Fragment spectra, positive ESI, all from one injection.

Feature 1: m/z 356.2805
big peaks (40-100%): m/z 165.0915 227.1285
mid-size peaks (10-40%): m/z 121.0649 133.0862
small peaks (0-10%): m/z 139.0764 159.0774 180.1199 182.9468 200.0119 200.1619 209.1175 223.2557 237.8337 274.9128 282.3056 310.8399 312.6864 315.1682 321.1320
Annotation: [M+NH4]+ of C20H34O4; a weak lead is CC(C)(C)CC(C)(C)c1ccc(OCCOCCOCCO)cc1 or something close to it. Likely class: Benzene and substituted derivatives. RT = 224 s.
Ranked candidates for C20H34O4 [M+NH4]+: 0.38 CC(C)(C)CC(C)(C)c1ccc(OCCOCCOCCO)cc1; 0.06 CCCCCC(C)(C)c1ccc(OCCOCCOCCO)cc1; 0.56 none of these
Fragment ions: m/z 121.0649 C8H9O+; m/z 139.0764 C8H11O2+; m/z 165.0915 C10H13O2+; m/z 227.1285 C12H19O4+

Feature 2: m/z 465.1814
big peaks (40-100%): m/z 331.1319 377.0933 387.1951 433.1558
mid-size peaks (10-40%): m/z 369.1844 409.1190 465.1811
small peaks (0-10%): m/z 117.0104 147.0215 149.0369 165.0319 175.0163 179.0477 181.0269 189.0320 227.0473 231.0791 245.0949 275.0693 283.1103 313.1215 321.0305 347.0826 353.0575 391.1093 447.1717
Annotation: Neutral losses: CH4O to 433.1558, C4H8 to 409.1190. No confident formula. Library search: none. RT = 226 s

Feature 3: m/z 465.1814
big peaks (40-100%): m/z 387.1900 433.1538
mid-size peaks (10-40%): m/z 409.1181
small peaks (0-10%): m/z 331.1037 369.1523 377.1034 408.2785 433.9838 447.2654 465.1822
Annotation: Neutral losses: CH4O to 433.1538, C4H8 to 409.1181. No confident formula. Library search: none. RT = 227 s

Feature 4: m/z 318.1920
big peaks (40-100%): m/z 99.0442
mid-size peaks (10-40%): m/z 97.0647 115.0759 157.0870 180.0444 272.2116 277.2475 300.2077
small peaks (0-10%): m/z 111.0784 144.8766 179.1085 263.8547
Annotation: Likely formula C15H24O6 ([M+NH4]+, ion C15H28NO6+). A better scan would help confirm this. RT = 232 s.
Fragment ions: m/z 97.0647 C6H9O+; m/z 99.0442 C5H7O2+; m/z 115.0759 C6H11O2+; m/z 157.0870 C8H13O3+

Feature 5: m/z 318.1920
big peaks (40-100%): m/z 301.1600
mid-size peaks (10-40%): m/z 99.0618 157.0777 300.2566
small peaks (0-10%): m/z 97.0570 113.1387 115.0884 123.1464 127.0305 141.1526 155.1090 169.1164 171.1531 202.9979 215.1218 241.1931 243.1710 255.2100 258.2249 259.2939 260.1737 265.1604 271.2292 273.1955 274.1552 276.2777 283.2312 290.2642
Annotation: Composition C15H28NO6+; not identified further. A better scan would help confirm this. RT = 233 s

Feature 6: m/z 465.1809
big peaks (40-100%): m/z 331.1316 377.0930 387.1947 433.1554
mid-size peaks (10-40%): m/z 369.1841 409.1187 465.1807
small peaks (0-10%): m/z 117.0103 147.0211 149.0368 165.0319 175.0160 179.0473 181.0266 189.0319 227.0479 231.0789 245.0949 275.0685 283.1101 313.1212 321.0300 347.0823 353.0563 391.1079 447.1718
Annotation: Neutral losses: CH4O to 433.1554, C4H8 to 409.1187. No confident formula. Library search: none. RT = 237 s

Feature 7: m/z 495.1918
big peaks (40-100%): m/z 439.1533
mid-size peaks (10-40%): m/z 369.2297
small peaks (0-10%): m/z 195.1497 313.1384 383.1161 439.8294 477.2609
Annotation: Ranked ion formulas (unconfirmed): C22H31N4O7S+, score 0.21. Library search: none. RT = 245 s

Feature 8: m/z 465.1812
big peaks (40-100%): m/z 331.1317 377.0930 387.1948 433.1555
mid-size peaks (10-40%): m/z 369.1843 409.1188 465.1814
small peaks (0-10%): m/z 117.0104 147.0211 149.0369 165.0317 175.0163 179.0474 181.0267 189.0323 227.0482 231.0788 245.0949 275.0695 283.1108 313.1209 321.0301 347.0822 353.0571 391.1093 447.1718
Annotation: Neutral losses: CH4O to 433.1555, C4H8 to 409.1188. No confident formula. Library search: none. RT = 247 s

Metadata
Source: Homo sapiens
Acquired on: LTQ Velos ETD
Method: lipidomics LC-MS/MS positive mode
Material: cerebrospinal fluid
Clinical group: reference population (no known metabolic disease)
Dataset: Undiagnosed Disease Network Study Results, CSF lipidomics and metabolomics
